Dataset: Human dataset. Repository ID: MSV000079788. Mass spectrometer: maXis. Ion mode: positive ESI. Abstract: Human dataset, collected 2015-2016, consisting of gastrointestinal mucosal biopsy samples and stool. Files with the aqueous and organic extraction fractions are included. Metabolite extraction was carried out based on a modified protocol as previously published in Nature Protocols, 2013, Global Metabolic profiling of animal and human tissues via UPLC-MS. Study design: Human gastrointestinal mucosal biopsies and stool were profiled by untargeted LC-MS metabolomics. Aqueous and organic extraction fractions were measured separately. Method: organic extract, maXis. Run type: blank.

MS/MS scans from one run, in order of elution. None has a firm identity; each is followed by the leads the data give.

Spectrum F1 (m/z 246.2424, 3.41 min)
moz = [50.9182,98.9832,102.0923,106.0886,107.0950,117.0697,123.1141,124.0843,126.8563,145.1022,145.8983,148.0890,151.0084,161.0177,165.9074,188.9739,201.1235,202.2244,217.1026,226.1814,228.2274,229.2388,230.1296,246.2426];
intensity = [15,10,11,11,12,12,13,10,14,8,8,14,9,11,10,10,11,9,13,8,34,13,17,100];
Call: Ion C14H32NO2+, likely [M+H]+ of C14H31NO2; structure open. Some main peaks are unassigned, so the spectrum may be mixed.

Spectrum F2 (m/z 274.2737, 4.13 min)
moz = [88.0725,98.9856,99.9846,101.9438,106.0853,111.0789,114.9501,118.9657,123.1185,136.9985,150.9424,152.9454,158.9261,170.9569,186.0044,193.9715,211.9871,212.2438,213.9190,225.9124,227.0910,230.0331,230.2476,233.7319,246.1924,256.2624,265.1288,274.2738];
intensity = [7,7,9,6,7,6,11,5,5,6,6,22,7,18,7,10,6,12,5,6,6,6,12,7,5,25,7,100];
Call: The ion is C16H36NO2+.

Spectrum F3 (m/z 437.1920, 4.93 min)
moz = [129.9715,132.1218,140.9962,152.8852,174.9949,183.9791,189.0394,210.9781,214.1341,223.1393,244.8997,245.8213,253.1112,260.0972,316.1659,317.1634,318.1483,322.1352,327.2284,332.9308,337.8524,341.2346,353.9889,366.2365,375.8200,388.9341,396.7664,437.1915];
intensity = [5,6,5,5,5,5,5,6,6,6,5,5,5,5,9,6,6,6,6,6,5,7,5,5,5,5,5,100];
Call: Best ion formula, uncertain: C24H30NaO6+. Another ion of the same compound would help confirm this.

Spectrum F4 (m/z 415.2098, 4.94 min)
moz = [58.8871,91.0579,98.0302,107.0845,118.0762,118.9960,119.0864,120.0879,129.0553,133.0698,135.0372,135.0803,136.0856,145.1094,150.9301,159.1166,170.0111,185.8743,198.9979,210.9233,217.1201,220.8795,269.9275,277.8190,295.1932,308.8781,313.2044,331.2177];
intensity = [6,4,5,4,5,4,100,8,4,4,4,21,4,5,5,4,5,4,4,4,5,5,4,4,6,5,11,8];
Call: Ion C24H31O6+, likely [M+H]+ of C24H30O6; structure open.
Peak assignments: 217.1201 C14H17O2+ | 159.1166 C12H15+ | 135.0803 C9H11O+ | 129.0553 C6H9O3+ | 119.0864 C9H11+ | 118.9960 C3H3O5+ | 107.0845 C8H11+

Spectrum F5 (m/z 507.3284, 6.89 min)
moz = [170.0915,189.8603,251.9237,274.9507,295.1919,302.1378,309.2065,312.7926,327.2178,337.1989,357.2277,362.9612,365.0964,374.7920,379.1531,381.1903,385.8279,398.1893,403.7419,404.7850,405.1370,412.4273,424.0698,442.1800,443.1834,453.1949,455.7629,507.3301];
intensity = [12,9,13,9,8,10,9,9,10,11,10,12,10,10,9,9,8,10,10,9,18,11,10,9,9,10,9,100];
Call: Best ion formula, uncertain: C27H48NaO7+. Another ion of the same compound would help confirm this.

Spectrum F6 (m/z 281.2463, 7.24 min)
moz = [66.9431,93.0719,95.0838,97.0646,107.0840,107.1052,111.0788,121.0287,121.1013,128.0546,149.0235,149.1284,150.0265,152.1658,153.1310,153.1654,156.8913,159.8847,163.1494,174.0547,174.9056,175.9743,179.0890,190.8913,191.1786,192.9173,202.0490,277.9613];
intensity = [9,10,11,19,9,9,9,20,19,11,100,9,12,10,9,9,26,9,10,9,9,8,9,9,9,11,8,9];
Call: Best ion formula, uncertain: C18H33O2+. Some main peaks are unassigned, so the spectrum may be mixed.

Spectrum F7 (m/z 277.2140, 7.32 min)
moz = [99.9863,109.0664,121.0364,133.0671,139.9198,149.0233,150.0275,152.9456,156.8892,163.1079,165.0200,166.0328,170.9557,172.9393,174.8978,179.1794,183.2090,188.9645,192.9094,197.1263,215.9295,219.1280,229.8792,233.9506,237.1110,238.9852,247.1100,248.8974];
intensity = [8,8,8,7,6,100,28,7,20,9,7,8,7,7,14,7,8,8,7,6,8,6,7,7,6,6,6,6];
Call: Best ion formula, uncertain: C16H30NaO2+. Another ion of the same compound would help confirm this. Some main peaks are unassigned, so the spectrum may be mixed.

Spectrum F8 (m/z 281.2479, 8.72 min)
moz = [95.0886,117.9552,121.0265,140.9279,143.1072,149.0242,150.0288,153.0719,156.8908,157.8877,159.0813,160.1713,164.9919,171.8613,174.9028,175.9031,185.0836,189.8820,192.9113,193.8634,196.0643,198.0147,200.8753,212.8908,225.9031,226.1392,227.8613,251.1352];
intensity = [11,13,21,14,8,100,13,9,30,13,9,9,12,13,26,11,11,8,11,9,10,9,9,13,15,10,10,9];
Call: The ion is C18H33O2+. A better scan would help confirm this. Some main peaks are unassigned, so the spectrum may be mixed.

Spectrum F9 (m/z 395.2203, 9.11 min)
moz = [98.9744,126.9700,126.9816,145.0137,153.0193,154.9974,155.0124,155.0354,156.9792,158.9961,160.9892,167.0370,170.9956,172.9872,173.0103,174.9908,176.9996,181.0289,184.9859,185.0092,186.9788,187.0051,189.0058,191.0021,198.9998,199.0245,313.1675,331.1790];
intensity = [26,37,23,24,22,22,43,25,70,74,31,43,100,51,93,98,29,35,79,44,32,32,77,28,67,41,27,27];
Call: Likely metal adduct ion. A better scan would help confirm this.

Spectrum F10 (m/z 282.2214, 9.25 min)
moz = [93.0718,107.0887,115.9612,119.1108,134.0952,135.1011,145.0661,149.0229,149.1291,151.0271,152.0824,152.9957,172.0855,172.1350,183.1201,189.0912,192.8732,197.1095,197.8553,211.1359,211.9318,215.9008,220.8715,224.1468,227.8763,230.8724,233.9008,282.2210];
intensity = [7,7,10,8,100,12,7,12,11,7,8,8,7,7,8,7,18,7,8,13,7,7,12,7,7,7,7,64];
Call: Best ion formula, uncertain: C20H28N+.
Chance of each structure for C20H27N [M+H]+: DBDPA, CC(C)(C)c1ccc(Nc2ccc(C(C)(C)C)cc2)cc1 (0.18) | other (0.82)
Peak assignments: 282.2210 precursor | 134.0952 C9H12N+

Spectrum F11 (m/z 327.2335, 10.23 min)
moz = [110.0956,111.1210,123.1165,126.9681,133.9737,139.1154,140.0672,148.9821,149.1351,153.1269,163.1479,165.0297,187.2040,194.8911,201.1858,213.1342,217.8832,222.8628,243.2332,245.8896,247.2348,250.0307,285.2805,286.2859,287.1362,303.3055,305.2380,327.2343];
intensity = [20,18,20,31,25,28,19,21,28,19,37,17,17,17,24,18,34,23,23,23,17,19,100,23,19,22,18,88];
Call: No confident formula. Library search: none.

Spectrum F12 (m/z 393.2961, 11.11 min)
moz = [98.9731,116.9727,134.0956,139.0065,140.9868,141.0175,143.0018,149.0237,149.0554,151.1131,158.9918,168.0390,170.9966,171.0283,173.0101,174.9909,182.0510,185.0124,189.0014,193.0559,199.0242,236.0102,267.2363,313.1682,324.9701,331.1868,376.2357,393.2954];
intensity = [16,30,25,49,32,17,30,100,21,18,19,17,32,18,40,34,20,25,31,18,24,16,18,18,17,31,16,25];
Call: No confident formula. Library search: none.

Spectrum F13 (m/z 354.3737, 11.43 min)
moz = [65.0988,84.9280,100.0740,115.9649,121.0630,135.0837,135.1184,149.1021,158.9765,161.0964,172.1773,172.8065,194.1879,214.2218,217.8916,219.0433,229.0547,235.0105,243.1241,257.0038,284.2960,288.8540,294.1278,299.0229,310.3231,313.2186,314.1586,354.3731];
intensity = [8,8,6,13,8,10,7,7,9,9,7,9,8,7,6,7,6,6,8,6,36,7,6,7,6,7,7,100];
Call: The ion is C23H48NO+. A better scan would help confirm this.

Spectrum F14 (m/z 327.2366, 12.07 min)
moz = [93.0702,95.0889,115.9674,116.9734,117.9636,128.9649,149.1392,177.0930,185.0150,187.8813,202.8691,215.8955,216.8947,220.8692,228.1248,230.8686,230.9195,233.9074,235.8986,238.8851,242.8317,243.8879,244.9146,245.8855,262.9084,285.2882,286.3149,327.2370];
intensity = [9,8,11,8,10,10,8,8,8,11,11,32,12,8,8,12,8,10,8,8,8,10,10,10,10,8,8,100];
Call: No confident formula. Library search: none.

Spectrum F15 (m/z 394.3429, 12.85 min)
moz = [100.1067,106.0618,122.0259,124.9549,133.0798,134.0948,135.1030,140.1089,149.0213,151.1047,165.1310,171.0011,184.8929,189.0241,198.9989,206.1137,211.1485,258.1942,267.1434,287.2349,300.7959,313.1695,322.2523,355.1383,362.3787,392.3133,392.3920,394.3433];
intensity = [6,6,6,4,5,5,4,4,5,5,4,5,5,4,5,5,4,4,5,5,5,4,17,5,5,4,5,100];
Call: Best ion formula, uncertain: C28H44N+. This spectrum alone may not be enough to confirm it.
